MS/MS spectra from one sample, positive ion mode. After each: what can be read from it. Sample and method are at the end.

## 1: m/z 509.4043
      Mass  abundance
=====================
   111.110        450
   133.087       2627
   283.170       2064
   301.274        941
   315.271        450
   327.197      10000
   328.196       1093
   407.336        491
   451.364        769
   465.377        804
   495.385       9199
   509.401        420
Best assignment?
Ion formula probably C27H57O8+. Another ion of the same compound would help confirm this. RT = 1656 s.
Peak formulas, by exact mass: 509.401: precursor | 495.385: C26H55O8+ loss of CH2 | 465.377: C25H53O7+ loss of C2H4O | 451.364: C24H51O7+ loss of C3H6O | 407.336: C22H47O6+ | 327.197: C14H31O8+ | 301.274: C18H37O3+

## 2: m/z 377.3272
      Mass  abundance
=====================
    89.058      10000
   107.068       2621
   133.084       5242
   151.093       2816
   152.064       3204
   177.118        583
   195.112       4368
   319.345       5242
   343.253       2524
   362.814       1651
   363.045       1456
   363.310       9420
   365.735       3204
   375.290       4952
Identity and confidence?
The ion is C21H45O5+. Another ion of the same compound would help confirm this. RT = 1669 s

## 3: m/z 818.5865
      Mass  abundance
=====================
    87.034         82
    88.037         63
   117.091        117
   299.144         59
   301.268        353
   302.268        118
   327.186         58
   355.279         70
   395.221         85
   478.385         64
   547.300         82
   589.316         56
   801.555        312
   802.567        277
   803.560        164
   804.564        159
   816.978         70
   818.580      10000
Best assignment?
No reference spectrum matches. Formula: undetermined. Neutral losses: NH3 to 801.555. By mass alone: 88.037 C3H6NO2+. RT = 1714 s

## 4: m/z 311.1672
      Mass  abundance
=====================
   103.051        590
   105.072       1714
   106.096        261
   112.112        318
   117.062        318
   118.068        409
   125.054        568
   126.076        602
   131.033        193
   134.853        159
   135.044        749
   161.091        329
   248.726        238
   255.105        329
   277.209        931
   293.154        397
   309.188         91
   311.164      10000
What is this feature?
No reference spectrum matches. Formula: undetermined. Neutral losses: H2O to 293.154. By mass alone: 112.112 C7H14N+, 106.096 C3H12N3O+. RT = 1729 s

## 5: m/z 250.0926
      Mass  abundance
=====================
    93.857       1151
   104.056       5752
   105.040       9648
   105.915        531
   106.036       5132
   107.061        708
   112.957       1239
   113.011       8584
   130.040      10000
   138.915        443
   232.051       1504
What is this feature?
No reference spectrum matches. Formula: undetermined. RT = 1733 s

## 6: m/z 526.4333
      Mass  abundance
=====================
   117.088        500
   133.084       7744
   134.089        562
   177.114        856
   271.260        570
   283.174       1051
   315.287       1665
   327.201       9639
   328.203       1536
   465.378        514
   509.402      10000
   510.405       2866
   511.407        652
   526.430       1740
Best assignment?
Ion C27H60NO8+, likely [M+NH4]+ of C27H56O8; structure open. Class: Organooxygen compounds. RT = 1736 s.
Peak formulas, by exact mass: 526.430: precursor | 509.402: C27H57O8+ loss of NH3 | 465.378: C25H53O7+ loss of C2H7NO | 327.201: C14H31O8+ | 283.174: C12H27O7+ | 271.260: C17H35O2+
Chance of each structure for C27H56O8 [M+NH4]+: CCCCCCCCCCCCCOCCOCCOCCOCCOCCOCCOCCO, p=0.23 | CC(C)CCCCCCCCCCOCCOCCOCCOCCOCCOCCOCCO, p=0.16 | not listed, p=0.61

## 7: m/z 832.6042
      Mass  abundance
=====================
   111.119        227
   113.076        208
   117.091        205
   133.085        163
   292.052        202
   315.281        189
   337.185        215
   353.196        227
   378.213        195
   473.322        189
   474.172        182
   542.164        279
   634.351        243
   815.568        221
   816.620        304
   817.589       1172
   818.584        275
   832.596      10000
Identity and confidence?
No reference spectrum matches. Formula: undetermined. Neutral losses: NH3 to 815.568. RT = 1739 s

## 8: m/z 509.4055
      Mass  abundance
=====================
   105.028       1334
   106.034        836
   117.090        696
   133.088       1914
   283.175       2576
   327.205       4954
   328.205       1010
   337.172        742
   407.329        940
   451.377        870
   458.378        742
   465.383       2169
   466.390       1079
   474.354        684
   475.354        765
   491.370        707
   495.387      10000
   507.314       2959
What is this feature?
Ion formula probably C27H57O8+. Another ion of the same compound would help confirm this. RT = 1740 s

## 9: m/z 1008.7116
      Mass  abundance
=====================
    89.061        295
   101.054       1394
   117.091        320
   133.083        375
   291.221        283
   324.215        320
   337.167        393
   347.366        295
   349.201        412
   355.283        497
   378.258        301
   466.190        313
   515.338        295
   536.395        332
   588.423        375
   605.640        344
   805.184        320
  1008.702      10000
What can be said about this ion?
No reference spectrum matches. Formula: undetermined. By mass alone: 89.061 C4H9O2+. Possible markers: 89.061 (polyethylene glycol unit). RT = 1744 s

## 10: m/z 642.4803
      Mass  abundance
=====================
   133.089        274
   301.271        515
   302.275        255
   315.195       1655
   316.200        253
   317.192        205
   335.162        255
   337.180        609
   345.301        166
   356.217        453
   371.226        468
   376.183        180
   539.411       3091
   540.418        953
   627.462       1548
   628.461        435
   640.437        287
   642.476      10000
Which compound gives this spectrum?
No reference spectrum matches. Tentative formulas, best first: C39H64NO6+ 0.14. RT = 1745 s

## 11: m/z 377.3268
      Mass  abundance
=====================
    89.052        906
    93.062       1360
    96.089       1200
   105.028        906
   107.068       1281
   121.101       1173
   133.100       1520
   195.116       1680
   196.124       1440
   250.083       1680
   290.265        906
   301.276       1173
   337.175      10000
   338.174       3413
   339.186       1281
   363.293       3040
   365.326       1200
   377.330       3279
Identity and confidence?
The ion is C21H45O5+. Another ion of the same compound would help confirm this. Some main peaks are unassigned, so the spectrum may be mixed. RT = 1751 s

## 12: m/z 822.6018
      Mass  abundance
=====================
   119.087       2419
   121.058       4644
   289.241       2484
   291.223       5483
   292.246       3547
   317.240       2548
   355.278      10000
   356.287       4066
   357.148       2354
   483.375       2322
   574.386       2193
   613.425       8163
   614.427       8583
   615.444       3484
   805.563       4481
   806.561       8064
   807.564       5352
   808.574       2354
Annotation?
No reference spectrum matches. Formula: undetermined. Neutral losses: NH3 to 805.563. RT = 1752 s

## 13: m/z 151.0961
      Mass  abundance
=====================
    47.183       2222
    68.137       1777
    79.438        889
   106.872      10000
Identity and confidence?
Ion formula probably C6H15O4+. Possibly formed in the source. Some main peaks are unassigned, so the spectrum may be mixed. RT = 1754 s

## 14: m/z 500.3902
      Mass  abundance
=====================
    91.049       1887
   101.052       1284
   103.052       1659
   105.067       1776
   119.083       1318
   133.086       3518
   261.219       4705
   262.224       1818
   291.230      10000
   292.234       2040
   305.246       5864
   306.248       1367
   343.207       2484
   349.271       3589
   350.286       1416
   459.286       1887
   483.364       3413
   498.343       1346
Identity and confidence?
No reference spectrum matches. Tentative formulas, best first: C27H54N3O3S+ 0.30. RT = 1764 s

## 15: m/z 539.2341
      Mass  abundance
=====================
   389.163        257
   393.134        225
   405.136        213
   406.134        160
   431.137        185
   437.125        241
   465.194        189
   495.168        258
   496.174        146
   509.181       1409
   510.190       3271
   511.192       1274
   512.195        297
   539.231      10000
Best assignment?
Ion C36H31N2O3+, likely [M+H]+ of C36H30N2O3; structure open. Class: Benzopyrans. RT = 1781 s.
Peak formulas, by exact mass: 539.231: precursor | 509.181: C34H25N2O3+ loss of C2H6 | 495.168: C33H23N2O3+ loss of C3H8 | 465.194: C33H25N2O+ loss of C3H6O2 | 437.125: C30H17N2O2+ | 405.136: C30H17N2+ | 389.163: C27H21N2O+
Chance of each structure for C36H30N2O3 [M+H]+: CCN(c1ccc(C)cc1)c1ccc2c(c1)Oc1cc(C)c(Nc3ccccc3)cc1C21OC(=O)c2ccccc21, p=0.24 | CCN(c1ccc2c(c1)Oc1cc(C)c(Nc3ccccc3)cc1C21OC(=O)c2ccccc21)c1ccccc1C, p=0.18 | CCN(c1ccccc1)c1ccc2c(c1)Oc1cc(C)c(Nc3ccc(C)cc3)cc1C21OC(=O)c2ccccc21, p=0.04 | not listed, p=0.54

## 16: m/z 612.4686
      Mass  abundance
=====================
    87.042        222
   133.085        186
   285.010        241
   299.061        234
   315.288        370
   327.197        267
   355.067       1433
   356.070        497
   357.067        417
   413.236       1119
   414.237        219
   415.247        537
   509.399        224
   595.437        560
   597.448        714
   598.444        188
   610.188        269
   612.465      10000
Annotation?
Reads as siloxane background ion. RT = 1785 s

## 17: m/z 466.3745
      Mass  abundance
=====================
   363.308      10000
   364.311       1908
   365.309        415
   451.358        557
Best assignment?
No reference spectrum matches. Tentative formulas, best first: C28H52NO2S+ 0.61. If right, neutral C28H51NO2S, [M+H]+. RT = 1789 s

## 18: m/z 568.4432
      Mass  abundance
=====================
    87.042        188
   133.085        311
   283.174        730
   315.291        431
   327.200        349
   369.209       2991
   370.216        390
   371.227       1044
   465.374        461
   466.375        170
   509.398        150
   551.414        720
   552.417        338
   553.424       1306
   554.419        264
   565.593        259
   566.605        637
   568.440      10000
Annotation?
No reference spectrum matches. Tentative formulas, best first: C29H62NO9+ 0.57. If right, neutral C29H58O9, [M+NH4]+. If C29H62NO9+: peaks explained: 554.419 C28H60NO9+, 551.414 C29H59O9+, 509.398 C27H57O8+, 466.375 C24H52NO7+, 465.374 C25H53O7+, 371.227 C16H35O9+, 369.209 C16H33O9+, 327.200 C14H31O8+, 315.291 C19H39O3+, 283.174 C12H27O7+, 133.085 C6H13O3+, 87.042 C4H7O2+. Neutral losses: NH3 to 551.414. RT = 1792 s

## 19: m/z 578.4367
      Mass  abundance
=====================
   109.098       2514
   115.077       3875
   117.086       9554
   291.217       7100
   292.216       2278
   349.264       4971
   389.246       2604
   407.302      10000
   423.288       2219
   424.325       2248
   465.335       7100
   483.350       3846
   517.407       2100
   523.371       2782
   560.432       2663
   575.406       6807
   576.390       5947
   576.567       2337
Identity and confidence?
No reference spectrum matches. Formula: undetermined. RT = 1802 s

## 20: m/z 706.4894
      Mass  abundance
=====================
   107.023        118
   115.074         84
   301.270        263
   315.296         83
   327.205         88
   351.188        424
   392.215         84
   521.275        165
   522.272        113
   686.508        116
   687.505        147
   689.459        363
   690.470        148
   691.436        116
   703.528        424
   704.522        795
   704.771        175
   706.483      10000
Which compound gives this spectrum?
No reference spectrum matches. Formula: undetermined. Neutral losses: NH3 to 689.459. RT = 1807 s

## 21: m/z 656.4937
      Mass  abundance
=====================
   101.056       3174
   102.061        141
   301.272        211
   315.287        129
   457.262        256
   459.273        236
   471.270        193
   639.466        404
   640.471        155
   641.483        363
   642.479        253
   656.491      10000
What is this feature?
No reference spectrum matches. Formula: undetermined. Neutral losses: NH3 to 639.466. RT = 1811 s

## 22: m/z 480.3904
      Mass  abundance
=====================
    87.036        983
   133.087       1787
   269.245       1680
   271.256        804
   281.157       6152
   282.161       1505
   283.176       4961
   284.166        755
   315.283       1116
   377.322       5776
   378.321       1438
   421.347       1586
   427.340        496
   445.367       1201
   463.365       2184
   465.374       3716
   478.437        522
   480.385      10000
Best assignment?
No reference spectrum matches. Tentative formulas, best first: C25H54NO7+ 0.70. If right, neutral C25H50O7, [M+NH4]+. If C25H54NO7+: fragments: 463.365 C25H51O7+, 427.340 C25H47O5+, 421.347 C23H49O6+, 378.321 C20H44NO5+, 377.322 C21H45O5+, 284.166 C11H26NO7+, 283.176 C12H27O7+, 281.157 C12H25O7+. RT = 1812 s

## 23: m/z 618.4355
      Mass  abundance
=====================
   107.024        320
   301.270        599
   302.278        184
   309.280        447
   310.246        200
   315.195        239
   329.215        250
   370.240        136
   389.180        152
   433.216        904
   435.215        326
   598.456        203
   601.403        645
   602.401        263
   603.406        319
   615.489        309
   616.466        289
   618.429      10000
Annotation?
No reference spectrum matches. Formula: undetermined. Neutral losses: NH3 to 601.403. RT = 1824 s

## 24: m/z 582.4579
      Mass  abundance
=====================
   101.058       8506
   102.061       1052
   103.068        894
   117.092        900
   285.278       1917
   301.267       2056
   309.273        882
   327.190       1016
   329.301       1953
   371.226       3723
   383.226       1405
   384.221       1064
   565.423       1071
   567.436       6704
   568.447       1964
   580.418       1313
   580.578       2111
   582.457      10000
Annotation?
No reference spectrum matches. Formula: undetermined. Neutral losses: NH3 to 565.423. By mass alone: 117.092 C6H13O2+. RT = 1831 s

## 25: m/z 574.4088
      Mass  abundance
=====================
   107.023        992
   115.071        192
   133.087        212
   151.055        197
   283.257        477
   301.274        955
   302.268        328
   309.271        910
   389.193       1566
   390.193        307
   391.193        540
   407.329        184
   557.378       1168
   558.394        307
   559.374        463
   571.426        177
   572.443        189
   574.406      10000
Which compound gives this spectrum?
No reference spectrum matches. Formula: undetermined. Neutral losses: NH3 to 557.378. RT = 1834 s

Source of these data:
Organism or sample type: Streptomyces
Instrument: micrOTOF-Q II
Sample: extract: ethyl acetate; method: C18 reverse phase, ESI positive, micrOTOF-Q II; material: bacterial culture extract; insecticidal activity class: A; medium: A1 liquid medium
Project: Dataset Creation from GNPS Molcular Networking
Keywords: Marine, Bacteria
